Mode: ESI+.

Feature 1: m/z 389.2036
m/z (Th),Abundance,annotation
146.0597,1.000,C9H8NO+
187.1077,0.223,C8H15N2O3+
86.0966,0.151,C5H12N+
173.0923,0.117,C7H13N2O3+
147.0630,0.108,
102.0551,0.094,C4H8NO2+
215.1395,0.087,C10H19N2O3+ (C6H10N2O4 lost)
220.0832,0.068,
164.0905,0.066,C6H14NO4+
255.0904,0.056,
129.1037,0.055,
130.0873,0.053,
157.0976,0.052,C7H13N2O2+
159.0764,0.052,C6H11N2O3+
301.0952,0.051,
127.0499,0.047,C5H7N2O2+
185.0917,0.047,C8H13N2O3+
244.1266,0.047,
201.0883,0.043,
128.0489,0.041,C9H6N+
227.0928,0.041,
136.0780,0.040,
84.0463,0.039,
274.1413,0.036,
157.1343,0.035,
189.1230,0.034,
154.0572,0.033,
Call: Best ion formula, uncertain: C16H29N4O7+. This scan alone may not settle the call. Observed at 2.8 min.

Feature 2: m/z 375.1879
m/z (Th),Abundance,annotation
215.1396,1.000,
181.0605,0.440,C8H9N2O3+ (C7H18N2O4 lost)
127.0866,0.410,C6H11N2O+
155.0818,0.369,C7H11N2O2+
132.1006,0.264,
84.0444,0.257,C4H6NO+
216.0971,0.246,C8H14N3O4+ (C7H13NO3 lost)
157.0621,0.234,C9H7N3+•
86.0953,0.224,C5H12N+
199.0718,0.189,C8H11N2O4+ (C7H16N2O3 lost)
198.0875,0.182,C8H12N3O3+ (C7H15NO4 lost)
139.0495,0.160,C6H7N2O2+
129.1012,0.154,C6H13N2O+
226.0833,0.151,
102.0553,0.142,C4H8NO2+
209.0561,0.141,
136.0403,0.140,
244.0940,0.133,
154.0983,0.129,
153.0654,0.124,C7H9N2O2+
197.1300,0.124,
216.1419,0.122,
357.1767,0.111,C15H25N4O6+ (H2O lost)
171.0759,0.109,C7H11N2O3+
169.1325,0.107,C9H17N2O+
101.0709,0.105,C4H9N2O+
272.1600,0.103,C12H22N3O4+ (C3H5NO3 lost)
131.0812,0.103,C5H11N2O2+
Call: Best ion formula, uncertain: C15H27N4O7+. Observed at 2.8 min.
Candidates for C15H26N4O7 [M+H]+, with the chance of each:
8% Asn-Glu-Ile, CCC(C)C(NC(=O)C(CCC(=O)O)NC(=O)C(N)CC(N)=O)C(=O)O
4% Asn-Glu-Leu, CC(C)CC(NC(=O)C(CCC(=O)O)NC(=O)C(N)CC(N)=O)C(=O)O
88% none of these

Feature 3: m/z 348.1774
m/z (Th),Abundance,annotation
189.0872,1.000,C7H13N2O4+ (C7H13NO3 lost)
126.0547,0.847,C6H8NO2+
171.0768,0.480,C7H11N2O3+ (C7H15NO4 lost)
154.0503,0.453,C7H8NO3+ (C7H18N2O4 lost)
102.0547,0.404,C4H8NO2+
144.0655,0.344,C6H10NO3+
197.1293,0.246,
132.1017,0.238,C6H14NO2+
243.1336,0.189,C11H19N2O4+ (C3H7NO3 lost)
86.0955,0.157,C5H12N+
84.0443,0.154,C4H6NO+
217.0826,0.135,
136.0622,0.100,
172.0612,0.085,
98.0593,0.083,C5H8NO+
153.0657,0.061,C7H9N2O2+ (C7H17NO5 lost)
85.0286,0.057,C4H5O2+
143.0825,0.054,
105.0660,0.049,C3H9N2O2+
133.1046,0.048,
87.0538,0.043,
127.0559,0.042,
128.0692,0.042,
237.1223,0.042,C12H17N2O3+ (C2H9NO4 lost)
136.0399,0.036,
190.0912,0.036,
283.1264,0.027,
110.0700,0.027,
Call: [M+H]+ of C14H25N3O7; a weak lead is Ser-Glu-Ile, CCC(C)C(NC(=O)C(CCC(=O)O)NC(=O)C(N)CO)C(=O)O or something close to it. Observed at 2.9 min.
Candidates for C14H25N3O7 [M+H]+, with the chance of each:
24% Ser-Glu-Leu, CC(C)CC(NC(=O)C(CCC(=O)O)NC(=O)C(N)CO)C(=O)O
7% Ser-Glu-Ile, CCC(C)C(NC(=O)C(CCC(=O)O)NC(=O)C(N)CO)C(=O)O
69% none of these

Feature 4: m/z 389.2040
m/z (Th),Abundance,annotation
159.0773,1.000,
141.0657,0.670,C6H9N2O2+
86.0955,0.596,C5H12N+
187.0716,0.556,C7H11N2O4+
102.0550,0.380,C4H8NO2+
187.1083,0.378,
203.1397,0.344,
215.1383,0.252,C10H19N2O3+ (C6H10N2O4 lost)
146.0613,0.223,
129.1006,0.159,
197.1251,0.141,
143.1178,0.120,C7H15N2O+
84.0421,0.115,
175.1076,0.095,C7H15N2O3+
169.0964,0.085,C8H13N2O2+
212.1068,0.079,C14H14NO+ (C2H15N3O6 lost)
201.1219,0.077,
124.0400,0.071,C6H6NO2+
136.0626,0.068,
215.1002,0.067,
188.1092,0.067,
132.1001,0.065,
162.0765,0.064,C6H12NO4+
185.0914,0.063,C8H13N2O3+
96.0424,0.062,
145.0982,0.061,
171.1139,0.053,
156.0724,0.050,
Call: Best ion formula, uncertain: C16H29N4O7+. Observed at 2.9 min.

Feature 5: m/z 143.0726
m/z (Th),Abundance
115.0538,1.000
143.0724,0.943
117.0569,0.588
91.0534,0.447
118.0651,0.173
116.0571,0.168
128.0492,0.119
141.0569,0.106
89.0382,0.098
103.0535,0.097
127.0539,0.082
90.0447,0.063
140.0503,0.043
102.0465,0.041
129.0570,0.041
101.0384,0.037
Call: Fragments with one fitting formula: 128.0492 C9H6N+, 127.0539 C10H7+, 115.0538 C9H7+, 103.0535 C8H7+, 89.0382 C7H5+. Formula: undetermined. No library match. Observed at 3.0 min.

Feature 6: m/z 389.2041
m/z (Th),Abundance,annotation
212.1031,1.000,C9H14N3O3+ (C7H15NO4 lost)
167.0814,0.760,C8H11N2O2+
132.1022,0.583,C6H14NO2+
84.0433,0.580,C4H6NO+
195.0764,0.534,C9H11N2O3+ (C7H18N2O4 lost)
371.1939,0.482,
86.0954,0.431,C5H12N+
243.1347,0.368,
129.0652,0.351,C5H9N2O2+
213.0887,0.325,C12H11N3O+•
240.0972,0.304,C10H14N3O4+ (C6H15NO3 lost)
241.0822,0.300,C10H13N2O5+ (C6H16N2O2 lost)
197.1291,0.246,
188.0708,0.236,C11H10NO2+
83.0591,0.229,
258.1092,0.222,C12H18O6+•
230.1142,0.171,
102.0549,0.170,C4H8NO2+
146.0609,0.161,
159.0802,0.159,C11H11O+
101.0690,0.142,
353.1802,0.115,C16H25N4O5+ (2 H2O lost)
143.1181,0.112,C7H15N2O+
131.0806,0.098,C5H11N2O2+
175.0718,0.098,C6H11N2O4+
130.0501,0.094,C5H8NO3+
141.0653,0.094,C6H9N2O2+
157.0610,0.092,C6H9N2O3+
Call: [M+H]+ of C16H28N4O7; a weak lead is Glu-Gln-Leu, CC(C)CC(NC(=O)C(CCC(N)=O)NC(=O)C(N)CCC(=O)O)C(=O)O or something close to it. Observed at 3.0 min.
Candidates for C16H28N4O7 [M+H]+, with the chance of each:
19% Glu-Gln-Leu, CC(C)CC(NC(=O)C(CCC(N)=O)NC(=O)C(N)CCC(=O)O)C(=O)O
6% Gln-Glu-Ile, CCC(C)C(NC(=O)C(CCC(=O)O)NC(=O)C(N)CCC(N)=O)C(=O)O
5% Gln-Glu-Leu, CC(C)CC(NC(=O)C(CCC(=O)O)NC(=O)C(N)CCC(N)=O)C(=O)O
4% Glu-Gln-Ile, CCC(C)C(NC(=O)C(CCC(N)=O)NC(=O)C(N)CCC(=O)O)C(=O)O
66% none of these

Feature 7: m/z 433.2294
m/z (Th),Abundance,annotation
203.1025,1.000,C8H15N2O4+
188.0713,0.571,
231.0978,0.498,C9H15N2O5+
86.0956,0.304,C5H12N+
140.0702,0.251,C7H10NO2+
146.0596,0.203,C9H8NO+
185.0935,0.155,C11H11N3+•
102.0550,0.152,C4H8NO2+
168.0634,0.128,
203.1384,0.124,C9H19N2O3+
187.1077,0.121,C8H15N2O3+
215.1392,0.114,C10H19N2O3+
204.1050,0.112,
205.0991,0.102,
197.1279,0.090,C10H17N2O2+
158.0803,0.072,C7H12NO3+
201.1234,0.066,C9H17N2O3+
159.0804,0.059,C11H11O+
101.0700,0.055,C4H9N2O+
189.0755,0.051,
129.0671,0.051,
188.1097,0.051,
173.1257,0.047,
173.0926,0.045,C7H13N2O3+
233.0957,0.043,
232.1022,0.042,
187.0697,0.041,
215.0998,0.040,
Call: Best ion formula, uncertain: C18H33N4O8+. Observed at 3.1 min.

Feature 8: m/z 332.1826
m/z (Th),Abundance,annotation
159.0915,1.000,C10H11N2+ (C4H15NO6 lost)
102.0540,0.543,C4H8NO2+
86.0960,0.438,C5H12N+
173.0919,0.426,C7H13N2O3+ (C7H13NO3 lost)
132.0809,0.425,C9H10N+
197.1292,0.368,
144.0799,0.339,C10H10N+ (C4H16N2O6 lost)
84.0430,0.261,
187.1076,0.245,C8H15N2O3+ (C6H11NO3 lost)
110.0705,0.214,C5H8N3+
170.0606,0.212,C11H8NO+ (C3H18N2O5 lost)
132.1019,0.164,C6H14NO2+
155.0809,0.162,C7H11N2O2+ (C7H15NO4 lost)
243.1358,0.136,C14H17N3O+•
130.0653,0.125,C9H8N+
188.0704,0.125,C11H10NO2+ (C3H16N2O4 lost)
142.0665,0.118,
129.1022,0.090,C6H13N2O+
185.1656,0.074,
142.0872,0.069,
136.0747,0.066,C8H10NO+ (C6H16N2O5 lost)
120.0808,0.066,C8H10N+
128.0688,0.065,
146.0580,0.063,
160.0818,0.059,
84.0793,0.058,
231.0993,0.058,
173.1272,0.055,C8H17N2O2+ (C6H9NO4 lost)
Call: Ion C14H26N3O6+, likely [M+H]+ of C14H25N3O6; structure open. This scan alone may not settle the call. Observed at 3.1 min.
Candidates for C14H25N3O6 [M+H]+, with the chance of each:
7% Glu-Ala-Leu, CC(C)CC(NC(=O)C(C)NC(=O)C(N)CCC(=O)O)C(=O)O
3% Glu-Ala-Ile, CCC(C)C(NC(=O)C(C)NC(=O)C(N)CCC(=O)O)C(=O)O
90% none of these

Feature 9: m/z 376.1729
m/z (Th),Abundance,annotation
217.0828,1.000,
181.0611,0.819,C8H9N2O3+ (C7H17NO5 lost)
102.0543,0.573,C4H8NO2+
84.0436,0.329,C4H6NO+
199.0726,0.299,C11H9N3O+•
157.0610,0.292,C6H9N2O3+
86.0957,0.288,C5H12N+
188.0712,0.281,
132.1018,0.256,C6H14NO2+
197.1283,0.251,C10H17N2O2+ (C5H9NO6 lost)
154.0495,0.243,C7H8NO3+
172.0605,0.236,C7H10NO4+
88.0384,0.216,C3H6NO2+
243.1354,0.164,C14H17N3O+•
133.0616,0.158,
139.0503,0.151,C6H7N2O2+
136.0394,0.144,C7H6NO2+
245.0762,0.102,C9H13N2O6+ (C6H13NO2 lost)
146.0607,0.102,
182.0452,0.087,C8H8NO4+ (C7H18N2O4 lost)
218.0854,0.085,
200.0557,0.083,C8H10NO5+ (C7H16N2O3 lost)
98.0228,0.079,C4H4NO2+
129.1023,0.077,C6H13N2O+
153.0670,0.077,
182.0622,0.066,
141.0658,0.054,C6H9N2O2+
130.0488,0.052,C5H8NO3+
Call: Ion C15H26N3O8+, likely [M+H]+ of C15H25N3O8; structure open. Likely class: Polypeptides. Observed at 3.1 min.
Candidates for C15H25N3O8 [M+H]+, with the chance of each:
10% Asp-Glu-Leu, CC(C)CC(NC(=O)C(CCC(=O)O)NC(=O)C(N)CC(=O)O)C(=O)O
7% Asp-Glu-Ile, CCC(C)C(NC(=O)C(CCC(=O)O)NC(=O)C(N)CC(=O)O)C(=O)O
4% Glu-Asp-Ile, CCC(C)C(NC(=O)C(CC(=O)O)NC(=O)C(N)CCC(=O)O)C(=O)O
79% none of these

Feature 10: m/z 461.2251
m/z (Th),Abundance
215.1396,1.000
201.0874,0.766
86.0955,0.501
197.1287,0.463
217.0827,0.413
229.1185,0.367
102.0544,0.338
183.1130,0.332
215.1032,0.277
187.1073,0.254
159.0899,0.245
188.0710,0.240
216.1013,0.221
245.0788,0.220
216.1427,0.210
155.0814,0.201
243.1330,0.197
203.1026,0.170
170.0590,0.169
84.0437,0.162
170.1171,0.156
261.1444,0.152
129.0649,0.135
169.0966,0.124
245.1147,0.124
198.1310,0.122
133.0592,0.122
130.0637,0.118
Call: Fragments with one fitting formula: 170.1171 C9H16NO2+, 155.0814 C7H11N2O2+, 129.0649 C5H9N2O2+, 102.0544 C4H8NO2+, 86.0955 C5H12N+, 84.0437 C4H6NO+. Often a marker: 86.0955 (leucine or isoleucine immonium), 84.0437 (glutamate or glutamine fragment); isomers are possible. Formula: undetermined. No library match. Observed at 3.1 min.

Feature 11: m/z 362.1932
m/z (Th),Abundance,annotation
203.1034,1.000,
140.0701,0.854,C7H10NO2+
150.0577,0.758,
197.1283,0.439,C10H17N2O2+ (C5H11NO5 lost)
86.0958,0.332,C5H12N+
265.0868,0.326,
136.0753,0.291,C8H10NO+
133.0318,0.277,
185.0923,0.276,C8H13N2O3+ (C7H15NO4 lost)
187.1081,0.269,C8H15N2O3+ (C7H13NO4 lost)
102.0541,0.256,C4H8NO2+
132.1000,0.251,
168.0660,0.250,C8H10NO3+ (C7H18N2O4 lost)
169.0978,0.250,
171.0763,0.244,C7H11N2O3+ (C8H17NO4 lost)
219.0808,0.208,
243.1339,0.195,C11H19N2O4+ (C4H9NO3 lost)
101.0702,0.190,C4H9N2O+
129.1026,0.173,C6H13N2O+
84.0445,0.158,C4H6NO+
158.0813,0.156,C7H12NO3+
205.0652,0.144,
142.0847,0.141,
104.0523,0.137,
188.0737,0.134,
159.0601,0.129,
88.0389,0.126,C3H6NO2+
157.0623,0.125,C9H7N3+•
Call: Ion C15H28N3O7+, likely [M+H]+ of C15H27N3O7; structure open. Observed at 3.2 min.

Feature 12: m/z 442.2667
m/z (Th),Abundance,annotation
230.1142,1.000,
231.0988,0.360,C12H13N3O2+•
213.0880,0.254,
215.1399,0.205,
183.1494,0.189,C10H19N2O+
86.0956,0.175,C5H12N+
185.1654,0.138,
229.1558,0.121,C14H19N3+•
133.0611,0.120,C4H9N2O3+
187.1448,0.109,
245.1144,0.104,
328.1505,0.087,C14H22N3O6+ (C6H14N2 lost)
211.1439,0.062,C11H19N2O2+
339.1375,0.060,
173.1273,0.052,C8H17N2O2+
126.0548,0.044,C6H8NO2+
321.1254,0.041,
155.0807,0.040,C7H11N2O2+
242.1151,0.038,
181.0979,0.033,
105.0663,0.032,
117.1016,0.032,
213.1601,0.031,
120.0806,0.030,
101.0699,0.030,
214.0955,0.029,
201.1231,0.029,
300.1932,0.029,
Call: Ion C20H36N5O6+, likely [M+H]+ of C20H35N5O6; structure open. This scan alone may not settle the call. Observed at 3.3 min.
Candidates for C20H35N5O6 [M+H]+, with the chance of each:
9% CCC(C)C(N)C(=O)NC(C(=O)N1CCCC1C(=O)NC(CC(N)=O)C(=O)O)C(C)C (in silico)
6% CC(C)CC(N)C(=O)NC(C(=O)N1CCCC1C(=O)NC(CC(N)=O)C(=O)O)C(C)C (in silico)
85% none of these

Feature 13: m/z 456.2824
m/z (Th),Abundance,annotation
244.1297,1.000,
147.0768,0.477,C5H11N2O3+
229.1551,0.376,C11H21N2O3+
231.0975,0.190,C9H15N2O5+
245.1296,0.156,
86.0957,0.140,C5H12N+
185.1656,0.128,
227.1035,0.127,
200.1393,0.120,C9H18N3O2+
130.0503,0.115,C5H8NO3+
342.1664,0.100,C15H24N3O6+ (C6H14N2 lost)
183.1497,0.094,C10H19N2O+
173.0925,0.090,C7H13N2O3+
119.0812,0.089,C4H11N2O2+
183.1132,0.089,C9H15N2O2+
129.1021,0.083,C6H13N2O+
169.1342,0.076,
113.0713,0.076,C5H9N2O+
182.1294,0.070,
110.0706,0.059,C5H8N3+
230.1140,0.055,
155.0807,0.051,C7H11N2O2+
197.1285,0.050,C10H17N2O2+
195.0783,0.047,
155.1184,0.038,
187.1427,0.037,
161.0737,0.035,
120.0799,0.034,
Call: Best ion formula, uncertain: C21H38N5O6+. Observed at 3.3 min.
Candidates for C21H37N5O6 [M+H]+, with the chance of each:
4% CC(C)CC(N)C(=O)NC(C(=O)N1CCCC1C(=O)NC(CCC(N)=O)C(=O)O)C(C)C (in silico)
3% CC(C)CC(NC(=O)C(N)C(C)C)C(=O)N1CCCC1C(=O)NC(CCC(N)=O)C(=O)O (in silico)
3% CCC(C)C(N)C(=O)NC(C(=O)N1CCCC1C(=O)NC(CCC(N)=O)C(=O)O)C(C)C (in silico)
90% none of these

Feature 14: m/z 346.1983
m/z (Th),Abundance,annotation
183.1133,1.000,C9H15N2O2+ (C6H13NO4 lost)
229.1187,0.815,C10H17N2O4+ (C5H11NO2 lost)
201.1240,0.720,
102.0544,0.400,C4H8NO2+
118.0861,0.282,C5H12NO2+
84.0437,0.202,C4H6NO+
184.1155,0.078,
230.1218,0.070,
202.1264,0.063,
211.1082,0.060,C10H15N2O3+ (C5H13NO3 lost)
247.1296,0.050,
156.1023,0.049,C8H14NO2+ (C7H14N2O4 lost)
155.1184,0.044,C8H15N2O+ (C7H13NO5 lost)
138.0904,0.039,
86.0959,0.038,
110.0710,0.025,
129.1012,0.025,
103.0569,0.021,
Call: [M+H]+ of C15H27N3O6; a weak lead is Glu-Val-Val, CC(C)C(NC(=O)C(NC(=O)C(N)CCC(=O)O)C(C)C)C(=O)O or something close to it. Likely class: Polypeptides. Observed at 3.3 min.
Candidates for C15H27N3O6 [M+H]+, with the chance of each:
57% Glu-Val-Val, CC(C)C(NC(=O)C(NC(=O)C(N)CCC(=O)O)C(C)C)C(=O)O
43% none of these

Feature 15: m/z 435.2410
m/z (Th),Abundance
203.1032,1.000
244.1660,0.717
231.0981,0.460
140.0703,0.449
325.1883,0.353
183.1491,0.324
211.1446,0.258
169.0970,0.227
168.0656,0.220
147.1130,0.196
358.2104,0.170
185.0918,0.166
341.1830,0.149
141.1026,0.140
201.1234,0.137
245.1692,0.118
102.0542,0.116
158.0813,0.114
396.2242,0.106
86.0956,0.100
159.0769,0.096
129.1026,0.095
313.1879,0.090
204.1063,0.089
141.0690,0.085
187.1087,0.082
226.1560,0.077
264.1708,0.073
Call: Reads as magnesium adduct ion (MgC15H38N3O8Na+). Observed at 3.3 min.

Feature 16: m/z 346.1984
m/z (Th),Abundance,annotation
183.1133,1.000,C9H15N2O2+ (C6H13NO4 lost)
229.1185,0.791,C10H17N2O4+ (C5H11NO2 lost)
201.1237,0.738,C9H17N2O3+ (C6H11NO3 lost)
86.0956,0.434,C5H12N+
102.0543,0.387,C4H8NO2+
118.0860,0.338,C5H12NO2+
129.1020,0.291,C6H13N2O+
84.0434,0.160,C4H6NO+
184.1159,0.108,
171.1136,0.105,
156.0778,0.094,
199.1815,0.087,
156.1011,0.086,C8H14NO2+ (C7H14N2O4 lost)
230.1220,0.079,
157.0977,0.070,C7H13N2O2+ (C8H15NO4 lost)
138.0916,0.068,C8H12NO+
211.1071,0.063,C10H15N2O3+ (C5H13NO3 lost)
110.0707,0.054,C5H8N3+
247.1301,0.047,
202.1243,0.041,
175.1077,0.040,
155.1189,0.039,
185.0987,0.038,
103.0579,0.038,
141.1031,0.035,
169.1344,0.033,
120.0802,0.031,
130.0497,0.030,
Call: [M+H]+ of C15H27N3O6; a weak lead is Glu-Val-Val, CC(C)C(NC(=O)C(NC(=O)C(N)CCC(=O)O)C(C)C)C(=O)O or something close to it. Observed at 3.3 min.
Candidates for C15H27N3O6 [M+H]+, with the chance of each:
37% Glu-Val-Val, CC(C)C(NC(=O)C(NC(=O)C(N)CCC(=O)O)C(C)C)C(=O)O
63% none of these

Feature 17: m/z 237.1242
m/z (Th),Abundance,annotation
148.0755,1.000,C9H10NO+ (C3H7NO2 lost)
207.1131,0.846,C11H15N2O2+ (CH2O lost)
176.1075,0.580,C11H14NO+ (CH3NO2 lost)
177.1041,0.278,
151.1237,0.240,
163.1226,0.227,C10H15N2+ (C2H2O3 lost)
161.1070,0.227,C10H13N2+ (C2H4O3 lost)
149.1066,0.175,C9H13N2+ (C3H4O3 lost)
176.0709,0.168,C10H10NO2+ (C2H7NO lost)
208.1156,0.157,
147.0924,0.157,
175.1226,0.154,C11H15N2+ (CH2O3 lost)
190.1339,0.145,
120.0802,0.112,C8H10N+ (C4H7NO3 lost)
162.1063,0.110,
148.1009,0.098,
134.0950,0.096,
123.0914,0.096,C7H11N2+ (C5H6O3 lost)
149.0805,0.096,
84.0803,0.093,C5H10N+ (C7H7NO3 lost)
193.0977,0.093,C10H13N2O2+ (C2H4O lost)
192.1472,0.090,
135.0914,0.086,C8H11N2+ (C4H6O3 lost)
110.0708,0.077,
146.0957,0.070,C10H12N+ (C2H5NO3 lost)
193.1336,0.065,C11H17N2O+ (CO2 lost)
108.0790,0.060,
150.0909,0.059,C9H12NO+ (C3H5NO2 lost)
Call: Best ion formula, uncertain: C12H17N2O3+. Observed at 3.3 min.

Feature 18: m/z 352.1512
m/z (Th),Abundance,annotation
120.0806,1.000,C8H10N+
166.0870,0.434,
141.0658,0.355,C6H9N2O2+
159.0769,0.252,C6H11N2O3+ (C10H11NO3 lost)
200.0711,0.145,C12H10NO2+ (C4H12N2O4 lost)
110.0710,0.125,C5H8N3+
175.0870,0.119,C10H11N2O+ (C6H11NO5 lost)
129.1021,0.119,C6H13N2O+
121.0839,0.100,
102.0548,0.064,C4H8NO2+
235.1050,0.063,
84.0807,0.063,C5H10N+
156.0751,0.062,
246.0766,0.058,C13H12NO4+ (C3H10N2O2 lost)
103.0549,0.055,C8H7+
84.0445,0.055,C4H6NO+
187.0730,0.053,
281.1162,0.052,
136.0764,0.050,
160.0802,0.049,
86.0964,0.045,C5H12N+
131.0481,0.045,C9H7O+
177.0425,0.042,
226.1227,0.040,
157.0624,0.039,
88.0377,0.038,
115.0863,0.035,
130.0657,0.034,
Call: [M+H]+ of C16H21N3O6; a weak lead is Ala-Asp-Phe, CC(N)C(=O)NC(CC(=O)O)C(=O)NC(Cc1ccccc1)C(=O)O or something close to it. Observed at 3.4 min.
Candidates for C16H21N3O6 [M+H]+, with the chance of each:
63% Ala-Asp-Phe, CC(N)C(=O)NC(CC(=O)O)C(=O)NC(Cc1ccccc1)C(=O)O
37% none of these

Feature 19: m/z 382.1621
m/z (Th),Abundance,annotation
120.0804,1.000,C8H10N+
171.0766,0.842,C7H11N2O3+
166.0875,0.827,
189.0871,0.778,C7H13N2O4+ (C10H11NO3 lost)
129.0654,0.442,C5H9N2O2+
126.0543,0.350,C6H8NO2+
129.1033,0.324,
175.0865,0.292,C10H11N2O+
86.0952,0.279,
235.1091,0.276,C15H13N3+•
84.0437,0.259,C4H6NO+
217.0837,0.250,C11H11N3O2+•
136.0757,0.241,C8H10NO+
173.0936,0.222,C10H11N3+•
153.0656,0.214,C7H9N2O2+
145.0972,0.198,C6H13N2O2+
167.0842,0.195,C13H11+
173.0554,0.195,C6H9N2O4+
110.0695,0.183,
102.0543,0.181,C4H8NO2+
145.0603,0.172,C5H9N2O3+
200.0721,0.158,
173.1280,0.149,C8H17N2O2+
154.0511,0.147,
84.0796,0.143,C5H10N+
246.0779,0.142,C16H10N2O+•
221.0968,0.129,
244.1653,0.129,
Call: [M+H]+ of C17H23N3O7; a weak lead is Thr-Asp-Phe, CC(O)C(N)C(=O)NC(CC(=O)O)C(=O)NC(Cc1ccccc1)C(=O)O or something close to it. Observed at 3.4 min.
Candidates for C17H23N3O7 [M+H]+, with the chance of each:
64% Thr-Asp-Phe, CC(O)C(N)C(=O)NC(CC(=O)O)C(=O)NC(Cc1ccccc1)C(=O)O
36% none of these

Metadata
Organism: Kyphosus vaigiensis
Mass spectrometer: maXis
Preparation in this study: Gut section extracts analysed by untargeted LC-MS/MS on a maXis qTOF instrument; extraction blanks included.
Setting: farmed
Material: gut (foregut or midgut)
Treatment: Gracilaria diet
Title: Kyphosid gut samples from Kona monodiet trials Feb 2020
